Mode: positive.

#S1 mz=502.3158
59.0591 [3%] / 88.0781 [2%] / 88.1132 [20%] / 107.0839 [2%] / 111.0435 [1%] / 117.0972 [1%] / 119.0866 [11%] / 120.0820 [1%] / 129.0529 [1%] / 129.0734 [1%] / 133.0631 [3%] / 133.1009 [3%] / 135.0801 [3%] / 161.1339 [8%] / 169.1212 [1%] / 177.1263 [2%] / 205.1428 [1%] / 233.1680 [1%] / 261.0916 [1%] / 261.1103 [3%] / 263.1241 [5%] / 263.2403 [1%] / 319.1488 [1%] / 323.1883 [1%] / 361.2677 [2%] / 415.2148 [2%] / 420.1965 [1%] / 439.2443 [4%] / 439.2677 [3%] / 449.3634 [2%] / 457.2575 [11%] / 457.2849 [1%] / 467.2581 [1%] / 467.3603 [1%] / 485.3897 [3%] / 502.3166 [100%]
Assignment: Neutral losses: C2H7N to 457.2575. Fragments with one fitting formula: 133.1009 C10H13+. RT = 1.1 min

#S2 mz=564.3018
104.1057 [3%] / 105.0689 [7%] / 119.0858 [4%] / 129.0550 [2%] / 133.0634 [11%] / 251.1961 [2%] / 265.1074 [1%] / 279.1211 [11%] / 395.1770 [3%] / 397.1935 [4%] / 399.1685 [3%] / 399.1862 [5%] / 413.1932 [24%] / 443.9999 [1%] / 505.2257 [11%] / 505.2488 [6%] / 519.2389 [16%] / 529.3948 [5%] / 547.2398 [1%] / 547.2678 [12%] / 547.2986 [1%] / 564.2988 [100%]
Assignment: Fragments with one fitting formula: 129.0550 C6H9O3+, 119.0858 C9H11+. RT = 1.2 min

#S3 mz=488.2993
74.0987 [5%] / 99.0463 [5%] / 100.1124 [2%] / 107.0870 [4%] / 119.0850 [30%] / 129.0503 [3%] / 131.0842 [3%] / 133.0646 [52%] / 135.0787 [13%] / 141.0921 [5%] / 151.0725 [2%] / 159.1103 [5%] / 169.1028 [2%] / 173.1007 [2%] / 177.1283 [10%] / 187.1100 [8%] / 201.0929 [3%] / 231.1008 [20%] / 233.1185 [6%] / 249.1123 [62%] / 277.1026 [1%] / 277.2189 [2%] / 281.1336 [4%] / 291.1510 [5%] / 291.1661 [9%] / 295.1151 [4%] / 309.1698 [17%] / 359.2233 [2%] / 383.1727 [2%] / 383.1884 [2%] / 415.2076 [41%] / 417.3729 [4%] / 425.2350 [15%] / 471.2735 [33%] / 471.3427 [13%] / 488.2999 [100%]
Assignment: Main product ions: 471.2735 C28H39O6+, 309.1698 C17H25O5+, 249.1123 C14H17O4+, 231.1008 C14H15O3+, 133.0646 C9H9O+, 119.0850 C9H11+. Best ion formula, uncertain: C28H42NO6+. (p = 0.89). RT = 1.2 min

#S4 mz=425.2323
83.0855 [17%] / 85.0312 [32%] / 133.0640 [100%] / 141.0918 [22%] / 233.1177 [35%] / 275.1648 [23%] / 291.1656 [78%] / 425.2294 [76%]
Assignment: Fragments with one fitting formula: 141.0918 C8H13O2+, 83.0855 C6H11+. RT = 1.3 min

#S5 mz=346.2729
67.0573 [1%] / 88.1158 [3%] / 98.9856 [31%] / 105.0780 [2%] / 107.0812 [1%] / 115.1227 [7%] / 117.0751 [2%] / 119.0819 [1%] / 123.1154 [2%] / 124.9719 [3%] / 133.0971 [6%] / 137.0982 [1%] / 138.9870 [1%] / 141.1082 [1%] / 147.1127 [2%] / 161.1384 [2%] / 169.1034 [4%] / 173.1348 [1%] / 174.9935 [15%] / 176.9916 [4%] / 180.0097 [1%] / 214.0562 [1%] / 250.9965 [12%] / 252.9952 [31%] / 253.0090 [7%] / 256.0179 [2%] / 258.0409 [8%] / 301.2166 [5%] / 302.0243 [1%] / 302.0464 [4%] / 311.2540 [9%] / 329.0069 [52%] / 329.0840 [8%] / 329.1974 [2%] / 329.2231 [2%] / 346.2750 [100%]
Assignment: Fragments with one fitting formula: 133.0971 C5H13N2O2+, 115.1227 C6H15N2+. RT = 1.6 min

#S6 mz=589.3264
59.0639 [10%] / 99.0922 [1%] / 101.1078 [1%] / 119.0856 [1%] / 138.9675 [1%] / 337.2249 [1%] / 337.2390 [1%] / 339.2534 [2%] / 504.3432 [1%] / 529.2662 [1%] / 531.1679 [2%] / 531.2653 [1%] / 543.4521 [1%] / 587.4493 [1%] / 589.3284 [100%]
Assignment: Fragments with one fitting formula: 119.0856 C9H11+, 101.1078 C5H13N2+, 99.0922 C5H11N2+. RT = 1.9 min

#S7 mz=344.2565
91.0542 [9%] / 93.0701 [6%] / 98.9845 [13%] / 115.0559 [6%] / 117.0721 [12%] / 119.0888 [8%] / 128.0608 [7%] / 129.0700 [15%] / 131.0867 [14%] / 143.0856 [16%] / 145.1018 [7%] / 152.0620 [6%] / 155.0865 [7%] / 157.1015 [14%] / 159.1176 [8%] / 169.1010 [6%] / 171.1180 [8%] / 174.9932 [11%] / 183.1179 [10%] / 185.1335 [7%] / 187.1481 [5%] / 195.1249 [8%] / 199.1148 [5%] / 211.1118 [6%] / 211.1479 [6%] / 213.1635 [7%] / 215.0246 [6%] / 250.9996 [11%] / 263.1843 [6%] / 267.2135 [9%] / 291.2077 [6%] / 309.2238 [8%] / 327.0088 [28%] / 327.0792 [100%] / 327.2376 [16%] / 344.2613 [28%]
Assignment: Fragments with one fitting formula: 169.1010 C13H13+, 143.0856 C11H11+, 129.0700 C10H9+, 93.0701 C7H9+, 91.0542 C7H7+. RT = 2.1 min

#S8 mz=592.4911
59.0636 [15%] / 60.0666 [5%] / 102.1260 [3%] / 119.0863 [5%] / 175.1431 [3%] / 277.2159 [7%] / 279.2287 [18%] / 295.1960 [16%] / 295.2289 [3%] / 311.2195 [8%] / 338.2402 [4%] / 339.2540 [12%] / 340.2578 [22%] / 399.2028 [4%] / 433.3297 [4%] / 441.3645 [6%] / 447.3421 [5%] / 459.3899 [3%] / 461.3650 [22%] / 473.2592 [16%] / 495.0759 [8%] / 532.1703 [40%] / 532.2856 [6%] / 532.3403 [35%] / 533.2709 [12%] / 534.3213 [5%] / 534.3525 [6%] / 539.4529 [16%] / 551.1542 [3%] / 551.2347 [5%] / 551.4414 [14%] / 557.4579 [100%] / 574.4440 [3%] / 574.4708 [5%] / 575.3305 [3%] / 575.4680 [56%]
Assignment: Fragments: 575.4680 C36H63O5+, 557.4579 C36H61O4+, 461.3650 C29H49O4+. Best ion formula, uncertain: C36H66NO5+. (p = 0.54). RT = 2.1 min

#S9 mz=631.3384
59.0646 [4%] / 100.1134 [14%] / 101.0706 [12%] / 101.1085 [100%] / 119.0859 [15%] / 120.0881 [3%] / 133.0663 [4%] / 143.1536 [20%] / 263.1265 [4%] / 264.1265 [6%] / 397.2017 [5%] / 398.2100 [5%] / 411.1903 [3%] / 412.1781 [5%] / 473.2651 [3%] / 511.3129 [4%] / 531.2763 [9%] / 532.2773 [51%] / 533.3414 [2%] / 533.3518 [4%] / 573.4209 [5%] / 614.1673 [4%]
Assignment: Fragments with one fitting formula: 119.0859 C9H11+, 101.0706 C4H9N2O+. RT = 2.2 min

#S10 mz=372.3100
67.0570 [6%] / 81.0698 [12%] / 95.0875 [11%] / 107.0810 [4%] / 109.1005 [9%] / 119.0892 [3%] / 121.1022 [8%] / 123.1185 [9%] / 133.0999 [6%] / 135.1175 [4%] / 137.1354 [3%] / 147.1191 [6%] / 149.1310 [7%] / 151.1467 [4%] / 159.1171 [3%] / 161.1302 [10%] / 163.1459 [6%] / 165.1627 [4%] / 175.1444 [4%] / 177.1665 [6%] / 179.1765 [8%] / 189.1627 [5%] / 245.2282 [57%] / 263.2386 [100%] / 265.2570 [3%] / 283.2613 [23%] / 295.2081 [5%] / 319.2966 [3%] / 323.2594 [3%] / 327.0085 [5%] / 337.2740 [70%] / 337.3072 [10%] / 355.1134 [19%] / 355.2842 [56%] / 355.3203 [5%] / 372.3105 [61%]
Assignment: Best ion formula, uncertain: C19H43NNaO4+. Another ion of the same compound would help confirm this. RT = 2.3 min

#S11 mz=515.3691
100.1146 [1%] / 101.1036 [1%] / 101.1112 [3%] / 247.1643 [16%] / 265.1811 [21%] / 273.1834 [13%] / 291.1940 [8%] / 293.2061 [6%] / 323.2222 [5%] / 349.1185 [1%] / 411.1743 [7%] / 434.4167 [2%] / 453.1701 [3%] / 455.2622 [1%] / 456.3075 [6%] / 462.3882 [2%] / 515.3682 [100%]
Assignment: Best ion formula, uncertain: C30H52NaO5+. A better scan would help confirm this. (p = 0.72). RT = 2.3 min

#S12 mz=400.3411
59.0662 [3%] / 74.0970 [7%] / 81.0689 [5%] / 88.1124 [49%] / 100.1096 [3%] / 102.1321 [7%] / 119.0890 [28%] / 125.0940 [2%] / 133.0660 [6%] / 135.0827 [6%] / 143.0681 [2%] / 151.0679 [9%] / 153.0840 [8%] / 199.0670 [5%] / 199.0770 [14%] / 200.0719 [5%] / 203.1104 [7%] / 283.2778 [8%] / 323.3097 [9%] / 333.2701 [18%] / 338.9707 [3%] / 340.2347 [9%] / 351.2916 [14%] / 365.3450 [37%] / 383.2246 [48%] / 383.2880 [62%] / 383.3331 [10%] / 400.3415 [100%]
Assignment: Fragments with one fitting formula: 88.1124 C5H14N+, 74.0970 C4H12N+. RT = 2.3 min

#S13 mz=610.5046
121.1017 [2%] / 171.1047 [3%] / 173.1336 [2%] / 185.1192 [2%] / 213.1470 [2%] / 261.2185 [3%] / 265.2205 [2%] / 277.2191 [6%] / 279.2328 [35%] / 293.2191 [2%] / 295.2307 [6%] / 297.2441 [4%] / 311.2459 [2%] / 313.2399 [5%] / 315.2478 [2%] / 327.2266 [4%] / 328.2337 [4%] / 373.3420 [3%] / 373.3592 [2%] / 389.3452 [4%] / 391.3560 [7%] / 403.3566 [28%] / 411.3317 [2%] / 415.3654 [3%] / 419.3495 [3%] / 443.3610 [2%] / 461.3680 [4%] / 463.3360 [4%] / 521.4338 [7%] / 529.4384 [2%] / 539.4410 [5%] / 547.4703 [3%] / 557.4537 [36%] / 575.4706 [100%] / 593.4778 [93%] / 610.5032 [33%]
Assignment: Assigned ions: 593.4778 C36H65O6+, 521.4338 C36H57O2+, 403.3566 C27H47O2+, 279.2328 C18H31O2+. Ion C36H68NO6+, likely [M+NH4]+ of C36H64O6; structure open. (p = 0.98). RT = 2.3 min

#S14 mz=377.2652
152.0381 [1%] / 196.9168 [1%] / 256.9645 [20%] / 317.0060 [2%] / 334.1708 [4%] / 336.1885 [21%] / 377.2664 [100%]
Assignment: Best ion formula, uncertain: C21H38NaO4+. Another ion of the same compound would help confirm this. RT = 2.4 min

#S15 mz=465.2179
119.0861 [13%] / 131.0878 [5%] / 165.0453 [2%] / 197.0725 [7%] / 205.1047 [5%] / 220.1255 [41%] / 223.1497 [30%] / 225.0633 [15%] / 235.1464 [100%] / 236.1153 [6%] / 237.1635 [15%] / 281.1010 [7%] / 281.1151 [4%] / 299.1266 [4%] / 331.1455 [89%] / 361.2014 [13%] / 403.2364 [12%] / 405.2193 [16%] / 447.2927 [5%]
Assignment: Ranked ion formulas (unconfirmed): C25H34N2NaO3S+ (score 0.13, explains 91%). Fragments with one fitting formula: 119.0861 C9H11+. RT = 2.4 min

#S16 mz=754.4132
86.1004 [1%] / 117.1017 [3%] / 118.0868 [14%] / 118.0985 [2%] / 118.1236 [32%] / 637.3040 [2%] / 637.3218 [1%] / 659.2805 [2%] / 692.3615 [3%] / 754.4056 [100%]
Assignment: Fragments with one fitting formula: 118.0868 C5H12NO2+, 117.1017 C5H13N2O+. RT = 2.7 min

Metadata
Sample metadata: run type: pooled QC; method: positive mode
Dataset: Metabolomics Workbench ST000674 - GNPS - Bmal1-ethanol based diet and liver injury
Keywords: Metabolomics Workbench, ST000674, MS analysis
